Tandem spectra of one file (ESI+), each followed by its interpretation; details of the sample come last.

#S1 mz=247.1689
productMz 81.0701 | h 17 | id C6H9+
productMz 83.0491 | h 8 | id C5H7O+
productMz 91.0551 | h 7 | id C7H7+
productMz 93.0700 | h 12 | id C7H9+
productMz 95.0856 | h 27 | id C7H11+
productMz 97.0649 | h 7 | id C6H9O+
productMz 105.0711 | h 10
productMz 107.0856 | h 17 | id C8H11+
productMz 109.1013 | h 34 | id C8H13+
productMz 119.0857 | h 14 | id C9H11+
productMz 121.1012 | h 11 | id C9H13+
productMz 123.0457 | h 24
productMz 123.0806 | h 16 | id C8H11O+
productMz 123.1169 | h 20 | id C9H15+
productMz 124.0873 | h 13
productMz 131.0858 | h 11 | id C10H11+
productMz 133.1031 | h 8
productMz 145.1013 | h 15 | id C11H13+
productMz 147.0824 | h 9
productMz 147.1169 | h 29 | id C11H15+
productMz 148.1223 | h 9
productMz 157.1013 | h 7 | id C12H13+ (loss of C4H10O2)
productMz 159.0807 | h 9 | id C11H11O+ (loss of C5H12O)
productMz 159.1167 | h 13 | id C12H15+ (loss of C4H8O2)
productMz 165.1276 | h 17 | id C11H17O+ (loss of C5H6O)
productMz 173.0963 | h 12 | id C12H13O+ (loss of C4H10O)
productMz 187.1485 | h 8 | id C14H19+ (loss of C2H4O2)
productMz 201.1640 | h 32 | id C15H21+ (loss of CH2O2)
productMz 202.1673 | h 9
productMz 211.1496 | h 7 | id C16H19+ (loss of 2 H2O)
productMz 219.1745 | h 20 | id C15H23O+ (loss of CO)
productMz 229.1461 | h 56
productMz 229.1632 | h 38
productMz 230.1501 | h 18
productMz 230.1705 | h 7
productMz 247.1689 | h 100 | id C16H23O2+ precursor
Annotation: Composition C16H23O2+; not identified further. Eluted at 3.6 min.

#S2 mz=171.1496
productMz 55.0187 | h 5 | id C3H3O+
productMz 55.0547 | h 19 | id C4H7+
productMz 67.0552 | h 7 | id C5H7+
productMz 69.0702 | h 15 | id C5H9+
productMz 72.0446 | h 58 | id C3H6NO+ (loss of C6H13N)
productMz 79.0551 | h 6 | id C6H7+ (loss of C3H12N2O)
productMz 81.0708 | h 8 | id C6H9+ (loss of C3H10N2O)
productMz 83.0499 | h 2
productMz 83.0856 | h 27 | id C6H11+ (loss of C3H8N2O)
productMz 86.0969 | h 3
productMz 89.0710 | h 87 | id C3H9N2O+ (loss of C6H10)
productMz 90.0752 | h 2
productMz 93.0707 | h 6 | id C7H9+ (loss of C2H10N2O)
productMz 95.0860 | h 4 | id C7H11+ (loss of C2H8N2O)
productMz 97.0657 | h 5 | id C6H9O+ (loss of C3H10N2)
productMz 97.1015 | h 10 | id C7H13+ (loss of C2H6N2O)
productMz 99.0041 | h 2
productMz 107.0867 | h 14 | id C8H11+ (loss of CH8N2O)
productMz 107.9512 | h 2
productMz 109.1025 | h 11
productMz 111.0450 | h 2
productMz 111.0817 | h 22
productMz 112.0851 | h 3
productMz 122.0194 | h 19
productMz 125.0978 | h 18
productMz 125.9627 | h 2
productMz 130.9683 | h 6
productMz 131.0872 | h 5
productMz 132.0053 | h 7
productMz 135.1183 | h 5
productMz 143.0871 | h 3
productMz 148.9777 | h 12
productMz 150.0141 | h 29
productMz 153.0932 | h 12
productMz 153.1289 | h 4
productMz 171.1492 | h 100 | id C9H19N2O+ precursor
Annotation: Tentatively 3-Cyclohexyl-1,1-dimethylurea, CN(C)C(=O)NC1CCCCC1 (C9H18N2O, [M+H]+). Eluted at 3.6 min.
Candidates for C9H18N2O [M+H]+, with the chance of each: 3-Cyclohexyl-1,1-dimethylurea, CN(C)C(=O)NC1CCCCC1 (0.60) | none of these (0.40)

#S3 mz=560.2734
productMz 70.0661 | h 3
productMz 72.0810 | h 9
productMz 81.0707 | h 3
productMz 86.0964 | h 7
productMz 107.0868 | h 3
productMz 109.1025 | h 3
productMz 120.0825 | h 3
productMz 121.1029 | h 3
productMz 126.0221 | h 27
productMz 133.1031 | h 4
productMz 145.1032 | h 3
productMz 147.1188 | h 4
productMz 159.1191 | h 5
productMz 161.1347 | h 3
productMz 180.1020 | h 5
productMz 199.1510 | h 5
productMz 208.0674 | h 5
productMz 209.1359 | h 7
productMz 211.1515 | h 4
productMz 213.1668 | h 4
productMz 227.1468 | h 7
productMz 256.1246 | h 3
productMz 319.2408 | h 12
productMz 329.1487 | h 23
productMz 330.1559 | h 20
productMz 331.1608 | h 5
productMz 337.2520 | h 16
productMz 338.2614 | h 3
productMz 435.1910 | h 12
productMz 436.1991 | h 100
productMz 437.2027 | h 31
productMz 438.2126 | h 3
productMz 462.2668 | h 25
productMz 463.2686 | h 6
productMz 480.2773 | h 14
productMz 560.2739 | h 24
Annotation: Small ions: 86.0964 C5H12N+, 72.0810 C4H10N+. Eluted at 3.6 min.

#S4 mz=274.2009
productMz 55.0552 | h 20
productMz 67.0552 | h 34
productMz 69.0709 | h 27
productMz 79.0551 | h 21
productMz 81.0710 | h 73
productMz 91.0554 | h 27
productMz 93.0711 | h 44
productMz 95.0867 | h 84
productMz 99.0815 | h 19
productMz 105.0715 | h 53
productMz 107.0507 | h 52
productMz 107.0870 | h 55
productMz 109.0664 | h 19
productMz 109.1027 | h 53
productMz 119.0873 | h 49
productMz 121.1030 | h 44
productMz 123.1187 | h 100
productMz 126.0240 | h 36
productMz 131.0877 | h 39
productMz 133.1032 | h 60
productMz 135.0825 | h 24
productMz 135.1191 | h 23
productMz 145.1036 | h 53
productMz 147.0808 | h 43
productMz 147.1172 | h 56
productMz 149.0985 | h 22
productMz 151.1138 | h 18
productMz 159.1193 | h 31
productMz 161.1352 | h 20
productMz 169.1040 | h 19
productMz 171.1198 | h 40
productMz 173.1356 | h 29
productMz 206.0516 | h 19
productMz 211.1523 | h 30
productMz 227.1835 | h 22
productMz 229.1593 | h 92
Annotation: Ion formula probably C14H28NO4+. This scan alone may not settle the call. Some main peaks are unassigned, so the spectrum may be mixed. Eluted at 3.6 min.

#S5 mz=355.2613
productMz 56.0500 | h 9
productMz 67.0546 | h 15 | id C5H7+
productMz 69.0701 | h 11 | id C5H9+
productMz 79.0544 | h 9 | id C6H7+
productMz 81.0700 | h 36 | id C6H9+
productMz 91.0542 | h 9 | id C7H7+
productMz 93.0699 | h 23 | id C7H9+
productMz 95.0855 | h 27 | id C7H11+
productMz 99.0805 | h 9 | id C6H11O+
productMz 105.0699 | h 21 | id C8H9+
productMz 107.0856 | h 23 | id C8H11+
productMz 109.1025 | h 16
productMz 119.0856 | h 21 | id C9H11+
productMz 121.1027 | h 24
productMz 123.1170 | h 10 | id C9H15+
productMz 131.0858 | h 15 | id C10H11+
productMz 133.1013 | h 24 | id C10H13+
productMz 135.1168 | h 14 | id C10H15+
productMz 140.1436 | h 36
productMz 145.1013 | h 21 | id C11H13+
productMz 147.1169 | h 19 | id C11H15+
productMz 149.1329 | h 10 | id C11H17+
productMz 159.1169 | h 29 | id C12H15+
productMz 161.1325 | h 16 | id C12H17+
productMz 173.1328 | h 12 | id C13H17+
productMz 177.1274 | h 31 | id C12H17O+
productMz 183.1494 | h 25
productMz 194.1571 | h 10
productMz 199.1487 | h 10 | id C15H19+
productMz 212.1654 | h 18
productMz 213.1645 | h 19 | id C16H21+
productMz 276.2315 | h 33
productMz 294.2419 | h 52
productMz 295.2456 | h 14
productMz 337.2513 | h 10 | id C24H33O+ (loss of H2O)
productMz 355.2626 | h 100 | id C24H35O2+ precursor
Annotation: Composition C24H35O2+; not identified further. Likely class: Steroids and steroid derivatives. Eluted at 3.6 min.

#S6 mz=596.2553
productMz 81.0700 | h 7 | id C6H9+
productMz 95.0855 | h 6 | id C7H11+
productMz 105.0699 | h 6 | id C8H9+
productMz 107.0855 | h 9 | id C8H11+
productMz 119.0856 | h 6 | id C9H11+
productMz 121.1012 | h 6 | id C9H13+
productMz 126.0220 | h 90 | id C2H8NO3S+
productMz 133.1013 | h 6 | id C10H13+
productMz 135.1170 | h 5 | id C10H15+
productMz 145.1013 | h 9 | id C11H13+
productMz 147.1170 | h 6 | id C11H15+
productMz 157.1011 | h 8 | id C12H13+
productMz 159.1168 | h 16 | id C12H15+
productMz 161.1324 | h 6 | id C12H17+
productMz 171.1168 | h 5 | id C13H15+
productMz 183.1169 | h 6 | id C14H15+
productMz 185.1327 | h 9 | id C14H17+
productMz 199.1483 | h 18 | id C15H19+
productMz 208.0638 | h 26 | id C7H14NO4S+
productMz 209.1325 | h 32 | id C16H17+
productMz 210.1361 | h 6
productMz 211.1483 | h 10 | id C16H19+
productMz 213.1638 | h 18 | id C16H21+
productMz 225.1638 | h 8 | id C17H21+
productMz 227.1431 | h 28 | id C16H19O+
productMz 227.1785 | h 13 | id C17H23+
productMz 228.1464 | h 5
productMz 241.1948 | h 8 | id C18H25+
productMz 319.2414 | h 39 | id C24H31+
productMz 320.2446 | h 11
productMz 337.2519 | h 67 | id C24H33O+
productMz 338.2551 | h 20
productMz 462.2672 | h 100 | id C22H40NO9+
productMz 463.2706 | h 33
productMz 464.2715 | h 8
productMz 480.2780 | h 11
Annotation: Tentatively 3-Sulfocholyltaurine, CC(CCC(=O)NCCS(=O)(=O)O)C1CCC2C3C(O)CC4CC(OS(=O)(=O)O)CCC4(C)C3CC(O)C12C or a related isomer (C26H45NO10S2, [M+H]+). Likely class: Steroids and steroid derivatives. Eluted at 3.6 min.
Candidates for C26H45NO10S2 [M+H]+, with the chance of each: 3-Sulfocholyltaurine, CC(CCC(=O)NCCS(=O)(=O)O)C1CCC2C3C(O)CC4CC(OS(=O)(=O)O)CCC4(C)C3CC(O)C12C (0.40) | CC(CCC(=O)NCCS(=O)(=O)O)C1CCC2C3C(OS(=O)(=O)O)CC4CC(O)CCC4(C)C3CC(O)C12C (0.13) | CC(CCC(=O)NCCS(=O)(=O)O)C1CCC2C3C(OS(=O)(=O)O)C(O)C4CC(O)CCC4(C)C3CCC12C (0.06) | none of these (0.41)

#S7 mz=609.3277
productMz 124.0758 | h 11 | id C7H10NO+
productMz 126.0219 | h 2
productMz 164.0705 | h 2
productMz 180.1019 | h 100 | id C10H14NO2+
productMz 181.1054 | h 12
productMz 182.0814 | h 2
productMz 287.1376 | h 2
productMz 303.1694 | h 37 | id C17H23N2O3+
productMz 304.1727 | h 8
productMz 317.1491 | h 2
productMz 347.1600 | h 1
productMz 484.2435 | h 2
Annotation: Ion formula probably C33H45N4O7+. Likely class: Tetrapyrroles and derivatives. Eluted at 3.6 min.

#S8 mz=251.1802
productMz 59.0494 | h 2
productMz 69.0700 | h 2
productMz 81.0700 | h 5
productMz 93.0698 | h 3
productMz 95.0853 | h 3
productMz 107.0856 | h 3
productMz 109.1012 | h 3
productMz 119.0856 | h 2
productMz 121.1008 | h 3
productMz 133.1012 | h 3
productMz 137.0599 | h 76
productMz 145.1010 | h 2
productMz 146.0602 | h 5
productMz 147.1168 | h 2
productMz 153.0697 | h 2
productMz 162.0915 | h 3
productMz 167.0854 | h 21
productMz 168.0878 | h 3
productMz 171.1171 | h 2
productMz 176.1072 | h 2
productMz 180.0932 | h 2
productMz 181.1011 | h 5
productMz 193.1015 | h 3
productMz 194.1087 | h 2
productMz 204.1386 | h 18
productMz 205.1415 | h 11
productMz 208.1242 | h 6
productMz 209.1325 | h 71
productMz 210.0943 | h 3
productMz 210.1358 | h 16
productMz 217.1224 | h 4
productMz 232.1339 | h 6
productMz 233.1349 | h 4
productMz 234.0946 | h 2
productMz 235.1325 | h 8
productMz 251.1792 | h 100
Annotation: Neutral losses: C3H6 to 209.1325. Small ions: 81.0700 C6H9+. Eluted at 3.6 min.

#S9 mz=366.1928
productMz 81.0700 | h 23 | id C6H9+
productMz 93.0699 | h 15 | id C7H9+
productMz 95.0855 | h 33 | id C7H11+
productMz 105.0701 | h 14 | id C8H9+
productMz 107.0855 | h 27 | id C8H11+
productMz 109.1012 | h 23 | id C8H13+
productMz 121.1013 | h 25 | id C9H13+
productMz 123.0821 | h 13
productMz 126.0220 | h 100 | id C2H8NO3S+
productMz 133.1015 | h 15 | id C10H13+
productMz 137.0981 | h 15
productMz 145.1015 | h 13 | id C11H13+
productMz 147.1168 | h 13 | id C11H15+
productMz 159.1168 | h 29 | id C12H15+
productMz 167.1067 | h 37 | id C10H15O2+
productMz 194.1905 | h 21 | id C13H24N+
productMz 199.1483 | h 15 | id C15H19+
productMz 217.1587 | h 25 | id C15H21O+
productMz 239.1795 | h 23
productMz 240.1958 | h 22 | id C14H26NO2+
productMz 257.1936 | h 12 | id C15H29OS+
productMz 267.1737 | h 23
productMz 269.1893 | h 23
productMz 273.1887 | h 16 | id C15H29O2S+ (loss of CH3NO4)
productMz 285.1841 | h 66
productMz 287.1996 | h 24
productMz 301.1797 | h 13
productMz 302.1794 | h 17 | id C15H28NO3S+ (loss of CH2O2 + H2O)
productMz 303.1952 | h 46
productMz 315.2003 | h 15
productMz 319.1890 | h 14
productMz 330.1728 | h 91 | id C16H28NO4S+ (loss of 2 H2O)
productMz 331.1854 | h 29
productMz 333.2104 | h 13
productMz 348.1840 | h 46 | id C16H30NO5S+ (loss of H2O)
productMz 349.1985 | h 22
Annotation: C16H32NO6S+; most likely C16H31NO6S as [M+H]+. No structure assigned. This scan alone may not settle the call. Eluted at 3.6 min.
Candidates for C16H31NO6S [M+H]+, with the chance of each: O=C(O)CCCCCCCCCCCCC(=O)NCCS(=O)(=O)O (in silico) (0.14) | none of these (0.86)

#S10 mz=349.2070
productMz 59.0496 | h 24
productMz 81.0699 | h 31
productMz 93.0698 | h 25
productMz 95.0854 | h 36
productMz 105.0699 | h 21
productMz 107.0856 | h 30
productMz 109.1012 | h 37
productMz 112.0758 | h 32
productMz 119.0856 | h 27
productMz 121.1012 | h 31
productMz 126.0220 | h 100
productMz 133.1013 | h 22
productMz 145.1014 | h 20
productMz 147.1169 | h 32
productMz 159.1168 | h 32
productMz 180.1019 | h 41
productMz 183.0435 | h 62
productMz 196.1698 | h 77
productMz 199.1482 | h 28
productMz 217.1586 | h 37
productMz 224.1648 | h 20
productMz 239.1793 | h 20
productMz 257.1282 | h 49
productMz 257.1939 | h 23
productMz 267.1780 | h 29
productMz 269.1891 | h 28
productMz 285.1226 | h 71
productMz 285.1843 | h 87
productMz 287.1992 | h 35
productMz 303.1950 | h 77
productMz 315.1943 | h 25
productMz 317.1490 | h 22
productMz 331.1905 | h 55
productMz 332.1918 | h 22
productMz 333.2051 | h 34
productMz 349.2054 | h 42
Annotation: Small ions: 147.1169 C11H15+, 145.1014 C11H13+, 133.1013 C10H13+, 121.1012 C9H13+, 119.0856 C9H11+, 109.1012 C8H13+, 107.0856 C8H11+, 105.0699 C8H9+, 95.0854 C7H11+, 93.0698 C7H9+, 81.0699 C6H9+, 59.0496 C3H7O+. Eluted at 3.6 min.

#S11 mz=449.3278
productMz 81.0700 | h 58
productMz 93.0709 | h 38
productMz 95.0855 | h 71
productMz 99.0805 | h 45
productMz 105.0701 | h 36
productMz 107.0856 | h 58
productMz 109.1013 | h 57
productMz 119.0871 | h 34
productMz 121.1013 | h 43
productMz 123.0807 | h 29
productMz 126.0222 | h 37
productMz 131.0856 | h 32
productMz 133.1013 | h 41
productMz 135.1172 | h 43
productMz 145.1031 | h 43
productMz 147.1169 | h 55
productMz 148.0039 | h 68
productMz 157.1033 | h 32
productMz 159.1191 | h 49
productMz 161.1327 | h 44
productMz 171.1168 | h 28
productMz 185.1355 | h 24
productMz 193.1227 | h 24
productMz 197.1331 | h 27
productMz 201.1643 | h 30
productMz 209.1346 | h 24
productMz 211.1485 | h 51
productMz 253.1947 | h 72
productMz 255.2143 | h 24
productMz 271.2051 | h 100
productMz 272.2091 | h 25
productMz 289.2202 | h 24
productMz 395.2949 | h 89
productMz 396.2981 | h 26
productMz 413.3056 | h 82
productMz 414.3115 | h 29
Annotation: Neutral losses: 2 H2O to 413.3056, 3 H2O to 395.2949. Small ions: 171.1168 C13H15+, 161.1327 C12H17+, 147.1169 C11H15+, 135.1172 C10H15+, 133.1013 C10H13+, 131.0856 C10H11+, 121.1013 C9H13+, 109.1013 C8H13+, 107.0856 C8H11+, 105.0701 C8H9+, 95.0855 C7H11+, 93.0709 C7H9+, 81.0700 C6H9+. Eluted at 3.6 min.

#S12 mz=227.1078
productMz 56.9657 | h 8
productMz 67.0552 | h 8 | id C5H7+
productMz 81.0701 | h 12 | id C6H9+
productMz 91.0542 | h 24 | id C7H7+
productMz 93.0709 | h 8 | id C7H9+
productMz 95.0865 | h 10 | id C7H11+
productMz 103.0553 | h 7 | id C8H7+
productMz 105.0713 | h 9
productMz 107.0501 | h 6 | id C7H7O+
productMz 107.0867 | h 9 | id C8H11+
productMz 109.1012 | h 11
productMz 117.0700 | h 48 | id C9H9+
productMz 118.0746 | h 5
productMz 119.0866 | h 3 | id C9H11+
productMz 121.0650 | h 29 | id C8H9O+
productMz 121.1032 | h 8
productMz 123.0458 | h 9
productMz 123.1184 | h 26
productMz 129.0703 | h 10 | id C10H9+ (loss of C5H6O2)
productMz 131.0874 | h 8
productMz 135.0458 | h 8
productMz 140.1455 | h 7
productMz 143.0856 | h 12 | id C11H11+ (loss of C4H4O2)
productMz 145.1026 | h 6
productMz 147.1189 | h 9
productMz 149.0599 | h 37 | id C9H9O2+ (loss of C6H6)
productMz 150.0650 | h 7
productMz 151.1130 | h 3
productMz 157.1027 | h 6
productMz 165.1298 | h 8
productMz 167.0726 | h 17
productMz 167.0879 | h 11
productMz 193.1237 | h 4
productMz 195.0830 | h 7
productMz 212.0868 | h 9
productMz 227.1067 | h 100 | id C15H15O2+ precursor
Annotation: Ion formula probably C15H15O2+. Eluted at 3.6 min.
Candidates for C15H14O2 [M+H]+, with the chance of each: Pinosylvin methyl ether, COc1cc(O)cc(C=Cc2ccccc2)c1 (0.15) | none of these (0.85)

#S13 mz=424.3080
productMz 59.0496 | h 25 | id C3H7O+
productMz 81.0700 | h 14 | id C6H9+
productMz 93.0709 | h 11 | id C7H9+
productMz 95.0855 | h 16 | id C7H11+
productMz 105.0699 | h 10 | id C8H9+
productMz 107.0867 | h 15 | id C8H11+
productMz 109.1025 | h 13
productMz 119.0855 | h 11 | id C9H11+
productMz 121.1013 | h 14 | id C9H13+
productMz 126.0221 | h 15
productMz 133.1013 | h 9 | id C10H13+
productMz 145.1013 | h 15 | id C11H13+
productMz 147.1169 | h 12 | id C11H15+
productMz 157.1013 | h 9 | id C12H13+
productMz 159.1167 | h 11 | id C12H15+
productMz 165.0910 | h 63 | id C10H13O2+
productMz 199.1488 | h 13 | id C15H19+
productMz 203.1068 | h 12 | id C13H15O2+
productMz 205.1224 | h 16 | id C13H17O2+
productMz 213.1639 | h 24 | id C16H21+
productMz 227.1433 | h 15 | id C16H19O+
productMz 231.1740 | h 12 | id C16H23O+
productMz 245.1534 | h 12
productMz 259.1686 | h 12
productMz 301.1815 | h 10
productMz 307.2409 | h 10 | id C23H31+
productMz 325.2521 | h 25 | id C23H33O+ (loss of CH9NO4)
productMz 335.2387 | h 20 | id C24H31O+ (loss of H11NO4)
productMz 343.2635 | h 12 | id C23H35O2+ (loss of CH7NO3)
productMz 353.2472 | h 88 | id C24H33O2+ (loss of H9NO3)
productMz 354.2504 | h 24
productMz 371.2579 | h 100 | id C24H35O3+ (loss of 2 H2O + NH3)
productMz 372.2607 | h 32
productMz 389.2687 | h 51 | id C24H37O4+ (loss of H2O + NH3)
productMz 390.2722 | h 18
productMz 407.2797 | h 17 | id C24H39O5+ (loss of NH3)
Annotation: [M+NH4]+ of C24H38O5; probably 3-alpha-7-beta-12-keto, CC(CCC(=O)O)C1CCC2C3C(O)CC4CC(O)CCC4(C)C3CC(=O)C12C or a near isomer. Likely class: Steroids and steroid derivatives. Eluted at 3.7 min.
Candidates for C24H38O5 [M+NH4]+, with the chance of each: 3-alpha-7-beta-12-keto, CC(CCC(=O)O)C1CCC2C3C(O)CC4CC(O)CCC4(C)C3CC(=O)C12C (0.46) | CC(CCC(=O)O)C1CCC2C3C(=O)C(O)C4CC(O)CCC4(C)C3CCC12C (0.05) | 3alpha,12beta-Dihydroxy-11-oxo-5beta-cholan-24-oic Acid, CC(CCC(=O)O)C1CCC2C3CCC4CC(O)CCC4(C)C3C(=O)C(O)C12C (0.04) | CC(CCC(=O)O)C1CCC2C3OC(=O)CC4CC(O)CCC4(C)C3CCC12C (0.03) | CC(CCC(=O)O)C1CC(=O)C2C3CCC4CC(O)CCC4(C)C3CC(O)C12C (0.03) | none of these (0.39)

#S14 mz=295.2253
productMz 55.0548 | h 25 | id C4H7+
productMz 58.0655 | h 23
productMz 67.0545 | h 59 | id C5H7+
productMz 69.0702 | h 35 | id C5H9+
productMz 71.0858 | h 80 | id C5H11+
productMz 79.0544 | h 30 | id C6H7+
productMz 81.0700 | h 71 | id C6H9+
productMz 83.0857 | h 37 | id C6H11+
productMz 91.0542 | h 26 | id C7H7+
productMz 93.0699 | h 57 | id C7H9+
productMz 95.0855 | h 53 | id C7H11+
productMz 97.1013 | h 51 | id C7H13+
productMz 99.0805 | h 72 | id C6H11O+
productMz 105.0712 | h 23
productMz 107.0868 | h 48
productMz 109.1013 | h 44 | id C8H13+
productMz 119.0871 | h 23
productMz 121.1013 | h 35 | id C9H13+
productMz 125.0962 | h 57 | id C8H13O+
productMz 133.1014 | h 31 | id C10H13+
productMz 135.1170 | h 33 | id C10H15+
productMz 145.1013 | h 31 | id C11H13+
productMz 147.1169 | h 30 | id C11H15+
productMz 151.1119 | h 61 | id C10H15O+
productMz 161.1327 | h 33 | id C12H17+
productMz 163.1117 | h 24 | id C11H15O+
productMz 189.1149 | h 27
productMz 209.1327 | h 87
productMz 231.1379 | h 39
productMz 251.1793 | h 100
productMz 259.1370 | h 39
productMz 259.2053 | h 20 | id C18H27O+ (loss of 2 H2O)
productMz 277.1452 | h 20
productMz 277.2158 | h 97 | id C18H29O2+ (loss of H2O)
productMz 278.2191 | h 20
productMz 295.2272 | h 28 | id C18H31O3+ precursor
Annotation: Composition C18H31O3+; not identified further. Eluted at 3.7 min.

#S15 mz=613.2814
productMz 81.0698 | h 3
productMz 85.0648 | h 3
productMz 107.0855 | h 5 | id C8H11+
productMz 126.0220 | h 46 | id C2H8NO3S+
productMz 126.0551 | h 3
productMz 137.0600 | h 4
productMz 145.1013 | h 4
productMz 147.1169 | h 3
productMz 157.1011 | h 3
productMz 159.1167 | h 8 | id C12H15+
productMz 180.1019 | h 32 | id C10H14NO2+
productMz 181.1054 | h 11
productMz 185.1324 | h 4 | id C14H17+
productMz 199.1483 | h 7 | id C15H19+
productMz 208.0639 | h 16 | id C7H14NO4S+
productMz 209.1324 | h 17
productMz 210.1358 | h 3
productMz 211.1485 | h 5 | id C16H19+
productMz 213.1638 | h 9 | id C16H21+
productMz 225.1637 | h 4
productMz 227.1431 | h 17 | id C16H19O+
productMz 227.1782 | h 7 | id C17H23+
productMz 241.1586 | h 3
productMz 241.1945 | h 5 | id C18H25+
productMz 319.2415 | h 26
productMz 320.2449 | h 6
productMz 337.2520 | h 53
productMz 338.2551 | h 14
productMz 462.2673 | h 100 | id C22H40NO9+
productMz 463.2706 | h 31
productMz 464.2683 | h 7 | id C22H42NO7S+
productMz 480.2781 | h 37
productMz 481.2810 | h 12
productMz 498.2884 | h 19 | id C23H48NO6S2+
productMz 499.2920 | h 7
productMz 516.2984 | h 7 | id C26H46NO7S+ (loss of H3NO3S)
Annotation: Tentatively 3-Sulfocholyltaurine, CC(CCC(=O)NCCS(=O)(=O)O)C1CCC2C3C(O)CC4CC(OS(=O)(=O)O)CCC4(C)C3CC(O)C12C or a related isomer (C26H45NO10S2, [M+NH4]+). Likely class: Steroids and steroid derivatives. Eluted at 3.7 min.
Candidates for C26H45NO10S2 [M+NH4]+, with the chance of each: 3-Sulfocholyltaurine, CC(CCC(=O)NCCS(=O)(=O)O)C1CCC2C3C(O)CC4CC(OS(=O)(=O)O)CCC4(C)C3CC(O)C12C (0.28) | CC(CCC(=O)NCCS(=O)(=O)O)C1CCC2C3C(OS(=O)(=O)O)CC4CC(O)CCC4(C)C3CC(O)C12C (0.14) | CC(CCC(=O)NCCS(=O)(=O)O)C1CCC2C3C(O)CC4CC(O)CCC4(C)C3CC(OS(=O)(=O)O)C12C (in silico) (0.03) | none of these (0.55)

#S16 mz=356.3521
productMz 55.0547 | h 1 | id C4H7+
productMz 58.0656 | h 1 | id C3H8N+
productMz 69.0701 | h 1 | id C5H9+
productMz 81.0699 | h 1 | id C6H9+
productMz 83.0856 | h 1 | id C6H11+
productMz 95.0855 | h 1 | id C7H11+
productMz 97.1012 | h 1 | id C7H13+
productMz 159.1168 | h 1
productMz 184.2060 | h 1 | id C12H26N+
productMz 200.2010 | h 4 | id C12H26NO+
productMz 201.2047 | h 1
productMz 202.2167 | h 3 | id C12H28NO+
productMz 356.3520 | h 100 | id C22H46NO2+ precursor
Annotation: Ion formula probably C22H46NO2+. Eluted at 3.7 min.

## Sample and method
Source: Mus musculus
Acquired on: Q-Exactive
Study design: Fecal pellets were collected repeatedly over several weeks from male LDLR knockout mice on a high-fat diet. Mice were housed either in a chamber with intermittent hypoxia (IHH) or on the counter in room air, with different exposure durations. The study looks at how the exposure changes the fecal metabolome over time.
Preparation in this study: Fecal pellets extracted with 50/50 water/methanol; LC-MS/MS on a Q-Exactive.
Material: feces
Genotype: LDLR knockout
Cage: 12
Medium: high-fat diet
Dose: 4 weeks
Setting: On counter
Time: collection 3
Latitude and longitude as deposited: 32.84 N, 117.26 W
Extract: 50/50 water/methanol
Treatment: room air control
Title: Mouse Fecal Metabolites
Keywords: Mouse, Fecal, Feces
Repository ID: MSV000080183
